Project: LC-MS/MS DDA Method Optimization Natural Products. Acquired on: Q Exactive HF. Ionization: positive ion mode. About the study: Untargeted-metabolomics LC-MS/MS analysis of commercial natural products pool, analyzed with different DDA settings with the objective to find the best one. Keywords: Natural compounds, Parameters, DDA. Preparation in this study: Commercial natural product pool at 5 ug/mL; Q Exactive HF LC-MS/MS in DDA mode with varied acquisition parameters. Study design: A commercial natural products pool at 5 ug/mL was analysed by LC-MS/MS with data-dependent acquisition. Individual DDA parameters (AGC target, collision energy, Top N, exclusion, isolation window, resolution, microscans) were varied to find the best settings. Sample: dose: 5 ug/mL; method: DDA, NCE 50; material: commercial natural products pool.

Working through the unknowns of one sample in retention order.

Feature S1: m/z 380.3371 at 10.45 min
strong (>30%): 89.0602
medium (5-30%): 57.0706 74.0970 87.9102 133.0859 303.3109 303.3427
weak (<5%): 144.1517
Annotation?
Likely 3,6,9,12-Tetraoxatetracosan-1-ol, CCCCCCCCCCCCOCCOCCOCCOCCO or a close isomer (C20H42O5, [M+NH4]+). Class: Organooxygen compounds. Confidence 0.84.
Chance of each structure for C20H42O5 [M+NH4]+: 0.46 3,6,9,12-Tetraoxatetracosan-1-ol, CCCCCCCCCCCCOCCOCCOCCOCCO; 0.06 2-[2-[2-(2-dodecan-2-yloxyethoxy)ethoxy]ethoxy]ethanol, CCCCCCCCCCC(C)OCCOCCOCCOCCO; 0.48 something else
Annotated peaks: 57.0706 C4H9+

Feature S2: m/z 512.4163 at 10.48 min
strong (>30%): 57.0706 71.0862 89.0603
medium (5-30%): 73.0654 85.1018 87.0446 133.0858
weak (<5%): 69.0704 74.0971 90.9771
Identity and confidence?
[M+NH4]+ of C26H54O8; a weak lead is Dodecylheptaglycol, CCCCCCCCCCCCOCCOCCOCCOCCOCCOCCOCCO or something close to it. Class: Organooxygen compounds. Confidence 0.51.
Chance of each structure for C26H54O8 [M+NH4]+: 0.51 Dodecylheptaglycol, CCCCCCCCCCCCOCCOCCOCCOCCOCCOCCOCCO; 0.49 something else
Annotated peaks: 57.0706 C4H9+; 69.0704 C5H9+; 71.0862 C5H11+; 73.0654 C4H9O+; 85.1018 C6H13+; 87.0446 C4H7O2+; 89.0603 C4H9O2+; 133.0858 C6H13O3+

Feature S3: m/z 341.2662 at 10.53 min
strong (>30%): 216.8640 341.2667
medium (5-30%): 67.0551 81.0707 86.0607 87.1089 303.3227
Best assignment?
Composition C18H38NaO4+; not identified further. This ion alone may not settle the call.

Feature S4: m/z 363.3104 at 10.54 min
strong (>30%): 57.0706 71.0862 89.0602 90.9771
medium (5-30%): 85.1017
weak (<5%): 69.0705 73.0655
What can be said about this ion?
[M+H]+ of C20H42O5; a weak lead is 3,6,9,12-Tetraoxatetracosan-1-ol, CCCCCCCCCCCCOCCOCCOCCOCCO or something close to it. Class: Organooxygen compounds. Confidence 0.57.
Chance of each structure for C20H42O5 [M+H]+: 0.57 3,6,9,12-Tetraoxatetracosan-1-ol, CCCCCCCCCCCCOCCOCCOCCOCCO; 0.04 2-[2-[2-[2-(3-methylundecoxy)ethoxy]ethoxy]ethoxy]ethanol, CCCCCCCCC(C)CCOCCOCCOCCOCCO; 0.03 2-[2-[2-[2-(5-methylundecoxy)ethoxy]ethoxy]ethoxy]ethanol, CCCCCCC(C)CCCCOCCOCCOCCOCCO; 0.36 something else
Annotated peaks: 57.0706 C4H9+; 69.0705 C5H9+; 71.0862 C5H11+; 73.0655 C4H9O+; 85.1017 C6H13+

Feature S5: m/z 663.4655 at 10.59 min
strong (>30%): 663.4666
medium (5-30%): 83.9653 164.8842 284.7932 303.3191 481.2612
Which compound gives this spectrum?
Best ion formula, uncertain: C33H68NaO11+. This ion alone may not settle the call.

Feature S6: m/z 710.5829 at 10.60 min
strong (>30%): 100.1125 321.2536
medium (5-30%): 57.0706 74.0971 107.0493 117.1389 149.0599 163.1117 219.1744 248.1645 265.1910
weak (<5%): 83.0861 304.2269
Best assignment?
Best ion formula, uncertain: C44H76N3O4+. Confidence 0.53.
Annotated peaks: 57.0706 C4H9+; 74.0971 C4H12N+; 83.0861 C6H11+; 100.1125 C6H14N+; 107.0493 C7H7O+; 117.1389 C6H17N2+; 149.0599 C9H9O2+; 163.1117 C11H15O+; 219.1744 C15H23O+; 248.1645 C15H22NO2+; 265.1910 C15H25N2O2+; 304.2269 C19H30NO2+; 321.2536 C19H33N2O2+

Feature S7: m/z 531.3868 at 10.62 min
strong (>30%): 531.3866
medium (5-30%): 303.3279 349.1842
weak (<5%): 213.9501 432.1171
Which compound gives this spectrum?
Composition C27H56NaO8+; not identified further. This ion alone may not settle the call.

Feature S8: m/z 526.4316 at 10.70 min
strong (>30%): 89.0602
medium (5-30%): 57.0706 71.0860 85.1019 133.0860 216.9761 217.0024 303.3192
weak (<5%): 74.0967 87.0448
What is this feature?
[M+NH4]+ of C27H56O8; a weak lead is CCCCCCCCCCCCCOCCOCCOCCOCCOCCOCCOCCO or something close to it. Class: Organooxygen compounds. Confidence 0.66.
Chance of each structure for C27H56O8 [M+NH4]+: 0.66 CCCCCCCCCCCCCOCCOCCOCCOCCOCCOCCOCCO; 0.04 CC(C)CCCCCCCCCCOCCOCCOCCOCCOCCOCCOCCO; 0.30 something else
Annotated peaks: 57.0706 C4H9+; 71.0860 C5H11+; 85.1019 C6H13+

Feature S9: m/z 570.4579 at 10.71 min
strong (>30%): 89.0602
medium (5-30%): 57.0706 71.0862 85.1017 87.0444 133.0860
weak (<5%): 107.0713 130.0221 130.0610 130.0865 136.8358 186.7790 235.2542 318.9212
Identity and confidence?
[M+NH4]+ of C29H60O9; a weak lead is CCCCCCCCCCCCCOCCOCCOCCOCCOCCOCCOCCOCCO or something close to it. Class: Organooxygen compounds. Confidence 0.52.
Chance of each structure for C29H60O9 [M+NH4]+: 0.52 CCCCCCCCCCCCCOCCOCCOCCOCCOCCOCCOCCOCCO; 0.05 CC(C)CCCCCCCCCCOCCOCCOCCOCCOCCOCCOCCOCCO; 0.04 CCCCCCCCCCCC(C)OCCOCCOCCOCCOCCOCCOCCOCCO; 0.39 something else
Annotated peaks: 57.0706 C4H9+; 71.0862 C5H11+; 85.1017 C6H13+; 87.0444 C4H7O2+; 89.0602 C4H9O2+; 133.0860 C6H13O3+

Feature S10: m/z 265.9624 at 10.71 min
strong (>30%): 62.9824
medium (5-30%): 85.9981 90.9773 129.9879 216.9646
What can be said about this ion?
Reads as inorganic or metal-containing ion. Confidence 0.80.

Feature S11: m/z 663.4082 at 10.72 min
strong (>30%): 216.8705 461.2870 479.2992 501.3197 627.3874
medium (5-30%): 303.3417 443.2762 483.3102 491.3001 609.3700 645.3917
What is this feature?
C35H60NaO10+; most likely C35H60O10 as [M+Na]+. No structure assigned. Confidence 0.89.
Chance of each structure for C35H60O10 [M+Na]+: 0.19 CCC1(C2OC(C3OC(O)(CO)C(C)CC3C)CC2C)CCC(C2(C)CCC3(CC(O)C(C)C(C(C)CC=C(C)OO)O3)O2)O1; 0.04 CCC1(C2OC(C3OC(O)(CO)C(C)CC3C)CC2C)CCC(C2(C)CCC3(CC(O)C(C)C(C(C)CC(C)C(=O)O)O3)O2)O1 (in silico); 0.77 something else
Annotated peaks: 461.2870 C25H42NaO6+; 479.2992 C25H44NaO7+; 483.3102 C28H44NaO5+; 501.3197 C28H46NaO6+

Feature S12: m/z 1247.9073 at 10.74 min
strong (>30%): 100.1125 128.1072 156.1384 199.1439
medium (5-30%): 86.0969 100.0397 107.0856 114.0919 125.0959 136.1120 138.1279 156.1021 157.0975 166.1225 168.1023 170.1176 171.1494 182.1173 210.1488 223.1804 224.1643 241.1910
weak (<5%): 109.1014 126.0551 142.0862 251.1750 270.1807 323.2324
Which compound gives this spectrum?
C64H119N12O12+; most likely C64H115N11O12 as [M+NH4]+. No structure assigned. Class: Peptidomimetics. Confidence 0.93.
Chance of each structure for C64H115N11O12 [M+NH4]+: 0.19 CC=CCC(C)C(O)C1C(=O)NC(CC)C(=O)N(C)CC(=O)N(C)C(CC(C)C)C(=O)NC(C(C)C)C(=O)N(C)C(CC(C)C)C(=O)NC(C(C)C)C(=O)NC(C)C(=O)N(C)C(CC(C)C)C(=O)N(C)C(CC(C)C)C(=O)N(C)C(C(C)C)C(=O)N1C; 0.03 CC=CCC(C)C(O)C1C(=O)NC(CCC)C(=O)N(C)CC(=O)N(C)C(CC(C)C)C(=O)NC(CC(C)C)C(=O)N(C)C(CC(C)C)C(=O)NC(C)C(=O)NC(C)C(=O)N(C)C(CC(C)C)C(=O)N(C)C(CC(C)C)C(=O)N(C)C(C(C)C)C(=O)N1C; 0.78 something else
Annotated peaks: 86.0969 C5H12N+; 100.0397 C4H6NO2+; 100.1125 C6H14N+; 107.0856 C8H11+; 109.1014 C8H13+; 114.0919 C6H12NO+; 125.0959 C8H13O+; 126.0551 C6H8NO2+; 128.1072 C7H14NO+; 136.1120 C9H14N+; 138.1279 C9H16N+; 142.0862 C7H12NO2+; 156.1021 C8H14NO2+; 156.1384 C9H18NO+; 157.0975 C7H13N2O2+; 166.1225 C10H16NO+; 168.1023 C9H14NO2+; 170.1176 C9H16NO2+; 171.1494 C9H19N2O+; 182.1173 C10H16NO2+; 199.1439 C10H19N2O2+; 210.1488 C12H20NO2+; 223.1804 C13H23N2O+; 224.1643 C13H22NO2+; 241.1910 C13H25N2O2+

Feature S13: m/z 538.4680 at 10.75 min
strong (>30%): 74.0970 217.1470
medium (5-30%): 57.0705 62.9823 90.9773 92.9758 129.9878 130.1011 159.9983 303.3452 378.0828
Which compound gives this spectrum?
Best ion formula, uncertain: C29H64NO7+. This scan alone may not settle the call. Confidence 0.79.
Annotated peaks: 57.0705 C4H9+

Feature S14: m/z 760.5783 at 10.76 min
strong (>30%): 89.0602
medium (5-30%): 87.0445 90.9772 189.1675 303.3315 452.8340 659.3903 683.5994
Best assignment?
C38H82NO13+; most likely C38H78O13 as [M+NH4]+. No structure assigned. Class: Organooxygen compounds. This scan alone may not settle the call. Confidence 0.75.
Chance of each structure for C38H78O13 [M+NH4]+: 0.26 CCCCCCCCCCCCCCOCCOCCOCCOCCOCCOCCOCCOCCOCCOCCOCCOCCO; 0.74 something else
Annotated peaks: 87.0445 C4H7O2+; 89.0602 C4H9O2+

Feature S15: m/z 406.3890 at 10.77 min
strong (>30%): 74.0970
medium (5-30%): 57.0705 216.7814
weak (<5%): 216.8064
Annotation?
Best ion formula, uncertain: C23H52NO4+. Confidence 0.54.
Annotated peaks: 57.0705 C4H9+; 74.0970 C4H12N+
